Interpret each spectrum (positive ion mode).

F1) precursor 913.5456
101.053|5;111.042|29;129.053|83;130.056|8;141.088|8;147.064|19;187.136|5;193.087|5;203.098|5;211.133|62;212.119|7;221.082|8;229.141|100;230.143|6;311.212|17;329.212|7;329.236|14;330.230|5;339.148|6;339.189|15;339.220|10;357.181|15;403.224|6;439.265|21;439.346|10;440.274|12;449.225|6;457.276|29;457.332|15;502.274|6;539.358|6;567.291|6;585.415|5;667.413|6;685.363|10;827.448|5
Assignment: Tentative composition C48H81O16+. A better scan would help confirm this. Some main peaks are unassigned, so the spectrum may be mixed. RT = 7.9 min

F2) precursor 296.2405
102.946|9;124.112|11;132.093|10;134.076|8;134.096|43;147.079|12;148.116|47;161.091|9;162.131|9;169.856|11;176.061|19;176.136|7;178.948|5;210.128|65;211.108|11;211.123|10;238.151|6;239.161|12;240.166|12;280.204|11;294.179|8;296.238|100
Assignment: By mass alone: 124.112 C8H14N+. RT = 8.0 min

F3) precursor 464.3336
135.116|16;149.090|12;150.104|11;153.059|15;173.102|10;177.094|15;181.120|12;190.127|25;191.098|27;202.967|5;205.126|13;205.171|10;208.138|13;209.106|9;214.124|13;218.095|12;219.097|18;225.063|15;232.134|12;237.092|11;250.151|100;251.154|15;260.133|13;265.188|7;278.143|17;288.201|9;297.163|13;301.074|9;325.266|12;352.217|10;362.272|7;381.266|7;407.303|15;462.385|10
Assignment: Tentative composition C27H46NO5+. A better scan would help confirm this. Some main peaks are unassigned, so the spectrum may be mixed. RT = 8.0 min

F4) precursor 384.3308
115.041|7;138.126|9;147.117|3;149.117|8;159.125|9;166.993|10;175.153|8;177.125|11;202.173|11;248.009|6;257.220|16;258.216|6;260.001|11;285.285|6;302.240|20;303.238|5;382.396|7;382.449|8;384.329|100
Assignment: By mass alone: 149.117 C7H17O3+, 147.117 C11H15+. RT = 8.0 min

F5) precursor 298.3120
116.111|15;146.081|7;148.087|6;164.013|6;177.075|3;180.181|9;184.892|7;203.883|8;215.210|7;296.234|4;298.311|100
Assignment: Tentative composition C19H40NO+. A better scan would help confirm this. RT = 8.0 min

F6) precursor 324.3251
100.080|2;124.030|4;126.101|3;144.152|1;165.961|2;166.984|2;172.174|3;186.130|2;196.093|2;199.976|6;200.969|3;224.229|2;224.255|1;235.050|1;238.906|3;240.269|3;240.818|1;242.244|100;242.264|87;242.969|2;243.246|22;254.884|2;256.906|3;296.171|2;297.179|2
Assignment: Tentative composition C21H42NO+. Some main peaks are unassigned, so the spectrum may be mixed. RT = 8.0 min

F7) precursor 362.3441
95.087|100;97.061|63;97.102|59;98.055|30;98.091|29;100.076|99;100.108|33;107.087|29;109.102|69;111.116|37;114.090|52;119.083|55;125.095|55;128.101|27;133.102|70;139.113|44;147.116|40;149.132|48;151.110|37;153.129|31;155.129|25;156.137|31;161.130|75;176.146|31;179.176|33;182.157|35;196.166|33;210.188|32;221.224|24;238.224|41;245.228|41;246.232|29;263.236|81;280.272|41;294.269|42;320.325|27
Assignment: Tentative composition C24H44NO+. A better scan would help confirm this. RT = 8.1 min.
Fragment ions: 95.087 C7H11+ | 97.102 C7H13+ | 100.076 C5H10NO+ | 107.087 C8H11+ | 109.102 C8H13+ | 111.116 C8H15+ | 114.090 C6H12NO+ | 125.095 C8H13O+ | 133.102 C10H13+ | 139.113 C9H15O+ | 147.116 C11H15+ | 149.132 C11H17+ | 156.137 C9H18NO+ | 221.224 C16H29+ | 245.228 C18H29+ | 263.236 C18H31O+ (loss of C6H13N)

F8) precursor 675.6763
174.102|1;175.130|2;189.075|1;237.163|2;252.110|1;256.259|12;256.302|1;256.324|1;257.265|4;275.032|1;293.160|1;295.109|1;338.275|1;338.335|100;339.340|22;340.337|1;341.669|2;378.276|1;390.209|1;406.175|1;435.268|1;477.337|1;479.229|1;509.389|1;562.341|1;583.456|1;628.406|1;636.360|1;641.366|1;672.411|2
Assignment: Tentative composition C44H87N2O2+. Another ion of the same compound would help confirm this. Some main peaks are unassigned, so the spectrum may be mixed. RT = 8.3 min

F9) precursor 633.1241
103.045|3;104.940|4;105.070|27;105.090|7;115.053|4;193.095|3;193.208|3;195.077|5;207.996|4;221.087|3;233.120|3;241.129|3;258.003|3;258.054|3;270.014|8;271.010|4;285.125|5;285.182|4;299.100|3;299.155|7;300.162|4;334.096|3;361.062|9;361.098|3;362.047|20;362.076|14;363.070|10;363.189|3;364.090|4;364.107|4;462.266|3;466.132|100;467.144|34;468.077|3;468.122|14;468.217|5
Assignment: By mass alone: 105.090 C5H13O2+, 105.070 C8H9+. RT = 8.6 min

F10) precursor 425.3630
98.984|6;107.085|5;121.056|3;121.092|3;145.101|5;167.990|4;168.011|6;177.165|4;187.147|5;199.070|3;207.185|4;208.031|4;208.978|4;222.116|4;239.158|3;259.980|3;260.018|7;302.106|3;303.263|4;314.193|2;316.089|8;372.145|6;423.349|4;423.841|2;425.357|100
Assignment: By mass alone: 145.101 C11H13+, 107.085 C8H11+. RT = 8.7 min

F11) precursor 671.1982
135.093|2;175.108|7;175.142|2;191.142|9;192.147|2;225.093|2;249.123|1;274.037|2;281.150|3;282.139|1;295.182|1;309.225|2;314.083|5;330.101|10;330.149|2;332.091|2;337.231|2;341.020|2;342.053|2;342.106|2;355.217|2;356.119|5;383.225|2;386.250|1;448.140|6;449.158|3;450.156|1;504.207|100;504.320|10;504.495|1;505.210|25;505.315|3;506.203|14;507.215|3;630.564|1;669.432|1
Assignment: No annotation. RT = 8.7 min

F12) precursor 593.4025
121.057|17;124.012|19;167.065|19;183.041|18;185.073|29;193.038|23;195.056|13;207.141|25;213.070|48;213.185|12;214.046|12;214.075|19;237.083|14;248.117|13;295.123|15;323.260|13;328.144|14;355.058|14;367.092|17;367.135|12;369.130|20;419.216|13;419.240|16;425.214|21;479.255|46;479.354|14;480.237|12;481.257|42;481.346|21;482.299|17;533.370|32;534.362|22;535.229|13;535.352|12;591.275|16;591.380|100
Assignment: The ion is C32H58NaO8+. A better scan would help confirm this. RT = 8.7 min

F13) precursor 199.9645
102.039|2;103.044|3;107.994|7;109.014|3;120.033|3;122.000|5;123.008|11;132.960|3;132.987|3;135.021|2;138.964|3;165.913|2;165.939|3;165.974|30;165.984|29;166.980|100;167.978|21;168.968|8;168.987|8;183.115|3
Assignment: The ion is C7H6NS3+. A better scan would help confirm this. Some main peaks are unassigned, so the spectrum may be mixed. RT = 8.7 min

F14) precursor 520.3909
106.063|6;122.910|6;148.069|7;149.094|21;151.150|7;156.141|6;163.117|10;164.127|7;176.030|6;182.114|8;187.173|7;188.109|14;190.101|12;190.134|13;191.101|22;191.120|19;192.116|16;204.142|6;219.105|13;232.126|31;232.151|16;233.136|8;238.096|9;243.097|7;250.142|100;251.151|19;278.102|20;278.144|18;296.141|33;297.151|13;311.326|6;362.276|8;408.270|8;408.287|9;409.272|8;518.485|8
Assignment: By mass alone: 164.127 C7H18NO3+. RT = 8.8 min

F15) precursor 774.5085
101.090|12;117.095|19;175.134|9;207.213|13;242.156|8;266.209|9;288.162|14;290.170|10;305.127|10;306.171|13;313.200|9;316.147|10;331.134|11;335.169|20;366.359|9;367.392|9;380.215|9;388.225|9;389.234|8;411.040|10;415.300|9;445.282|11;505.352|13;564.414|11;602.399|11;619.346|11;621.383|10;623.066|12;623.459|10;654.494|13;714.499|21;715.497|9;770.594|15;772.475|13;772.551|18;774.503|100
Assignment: Tentative composition C44H73NO8P+. A better scan would help confirm this. RT = 8.8 min.
Fragment ions: 175.134 C9H19O3+ | 242.156 C16H20NO+ | 266.209 C16H28NO2+ | 306.171 C17H24NO4+ | 313.200 C17H29O5+ | 331.134 C22H19O3+ | 367.392 C25H51O+ | 602.399 C35H57NO5P+ | 774.503 C44H73NO8P+ (precursor)

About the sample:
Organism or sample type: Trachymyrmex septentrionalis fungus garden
Instrument: maXis
Material: fungus garden
Latitude and longitude as deposited: 34.39 N, 79.00 W
Method: reverse phase C18, ESI positive, maXis Q-TOF
Extract: dichloromethane-methanol 2:1
Data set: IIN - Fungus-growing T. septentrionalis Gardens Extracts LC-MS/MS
Keywords: Trachymyrmex septentrionalis, Fungus-growing ants
Repository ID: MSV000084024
